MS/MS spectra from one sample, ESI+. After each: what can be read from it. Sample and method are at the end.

{"spectrum": "F1", "z": "1+", "precursor": 290.1024, "mz": [79.0551, 81.0707, 84.9598, 93.0703, 97.0656, 105.0706, 121.0661, 123.1180, 149.0971, 159.0675, 215.0737, 230.0843, 244.0637, 247.0836, 262.1072, 263.1098, 275.0796, 290.1016], "ab": [2, 5, 7, 2, 5, 4, 5, 2, 3, 5, 6, 2, 4, 13, 41, 7, 2, 100], "assignment": ["C6H7+", "C6H9+", "", "C7H9+ (loss of C8H7NO5)", "C6H9O+ (loss of C9H7NO4)", "C8H9+ (loss of C7H7NO5)", "", "", "C10H13O+ (loss of C5H3NO4)", "C10H9NO+•", "", "", "", "C13H13NO4+•", "C14H16NO4+ (loss of CO)", "", "", "C15H16NO5+ (precursor)"]}
Result: Best ion formula, uncertain: C15H16NO5+. Retention time: 181 s.

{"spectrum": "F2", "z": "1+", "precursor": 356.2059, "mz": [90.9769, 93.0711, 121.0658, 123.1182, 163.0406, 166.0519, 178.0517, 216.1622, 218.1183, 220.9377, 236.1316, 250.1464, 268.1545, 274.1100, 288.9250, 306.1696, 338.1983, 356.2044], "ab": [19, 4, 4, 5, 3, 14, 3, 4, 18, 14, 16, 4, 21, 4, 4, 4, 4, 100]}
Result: Small ions: 121.0658 C8H9O+. Retention time: 182 s.

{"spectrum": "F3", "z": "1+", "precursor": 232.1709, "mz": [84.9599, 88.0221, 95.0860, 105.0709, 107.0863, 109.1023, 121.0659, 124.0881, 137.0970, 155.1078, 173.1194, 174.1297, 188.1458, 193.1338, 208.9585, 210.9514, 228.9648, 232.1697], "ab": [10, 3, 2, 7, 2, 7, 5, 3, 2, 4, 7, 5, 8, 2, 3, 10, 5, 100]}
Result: Best ion formula, uncertain: C15H22NO+. A better scan would help confirm this. Retention time: 182 s.

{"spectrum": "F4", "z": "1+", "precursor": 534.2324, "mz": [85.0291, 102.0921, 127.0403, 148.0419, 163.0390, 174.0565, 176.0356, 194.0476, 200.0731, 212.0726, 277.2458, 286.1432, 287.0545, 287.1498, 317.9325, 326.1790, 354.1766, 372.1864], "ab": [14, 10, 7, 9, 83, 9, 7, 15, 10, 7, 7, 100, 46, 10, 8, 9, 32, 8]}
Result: Small ions: 102.0921 C5H12NO+, 85.0291 C4H5O2+. Retention time: 184 s.

{"spectrum": "F5", "z": "1+", "precursor": 258.1128, "mz": [81.0707, 84.9606, 97.0650, 105.0699, 106.0744, 121.0661, 140.0683, 163.0412, 172.9546, 173.0250, 195.9706, 215.0732, 227.1307, 229.0764, 230.1183, 231.1243, 242.1532, 258.1121], "ab": [3, 3, 14, 95, 10, 2, 11, 8, 5, 3, 5, 8, 5, 2, 9, 2, 3, 100], "assignment": ["", "", "C6H9O+ (loss of C9H7NO2)", "C8H9+ (loss of C7H7NO3)", "", "", "", "", "", "", "", "", "", "", "C14H16NO2+ (loss of CO)", "", "", "C15H16NO3+ (precursor)"]}
Result: Best ion formula, uncertain: C15H16NO3+. Retention time: 187 s.

{"spectrum": "F6", "z": "1+", "precursor": 341.2444, "mz": [81.0706, 87.0927, 103.0554, 107.0502, 125.1074, 130.0667, 131.0508, 145.1031, 163.1115, 166.0500, 173.0988, 191.1073, 223.1363, 255.1586, 292.1894, 309.2166, 310.2203, 341.2439], "ab": [7, 9, 9, 10, 18, 9, 6, 8, 15, 13, 12, 19, 14, 23, 17, 100, 21, 47], "assignment": ["C6H9+", "C4H11N2+", "C8H7+", "C7H7O+", "C7H13N2+", "", "", "", "C11H15O+ (loss of C7H18N2O3)", "C8H8NO3+ (loss of C10H25NO)", "", "", "C16H17N+•", "C14H23O4+ (loss of C4H10N2)", "C17H26NO3+ (loss of CH7NO)", "C17H29N2O3+ (loss of CH4O)", "", "C18H33N2O4+ (precursor)"]}
Result: Best ion formula, uncertain: C18H33N2O4+. The call may need more than this one scan. Retention time: 187 s.

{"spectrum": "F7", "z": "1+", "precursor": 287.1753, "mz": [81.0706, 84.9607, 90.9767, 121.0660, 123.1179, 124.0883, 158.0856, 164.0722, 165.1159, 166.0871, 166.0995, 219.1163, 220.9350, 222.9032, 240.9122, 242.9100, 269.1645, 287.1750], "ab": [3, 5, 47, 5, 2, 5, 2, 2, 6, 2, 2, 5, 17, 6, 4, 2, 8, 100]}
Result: Best ion formula, uncertain: C17H23N2O2+. A better scan would help confirm this. Retention time: 188 s.

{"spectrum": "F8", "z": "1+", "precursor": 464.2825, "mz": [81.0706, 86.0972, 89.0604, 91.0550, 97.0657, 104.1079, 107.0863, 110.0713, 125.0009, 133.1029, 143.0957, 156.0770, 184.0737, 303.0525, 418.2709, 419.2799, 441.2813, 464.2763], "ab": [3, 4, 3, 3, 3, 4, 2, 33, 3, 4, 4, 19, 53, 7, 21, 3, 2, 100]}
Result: Small ions: 104.1079 C5H14NO+, 91.0550 C7H7+, 89.0604 C4H9O2+, 86.0972 C5H12N+. Retention time: 190 s.

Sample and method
Species: Zea mays
Instrument: Q-Exactive
Study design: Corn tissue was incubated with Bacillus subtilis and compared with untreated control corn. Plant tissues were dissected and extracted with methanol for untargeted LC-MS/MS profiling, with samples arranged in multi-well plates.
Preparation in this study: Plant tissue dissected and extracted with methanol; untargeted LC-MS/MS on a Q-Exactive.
Extract: methanol
Treatment: untreated control
Material: corn plant tissue
Dataset: Corn-Bacillus Interaction V
Accession: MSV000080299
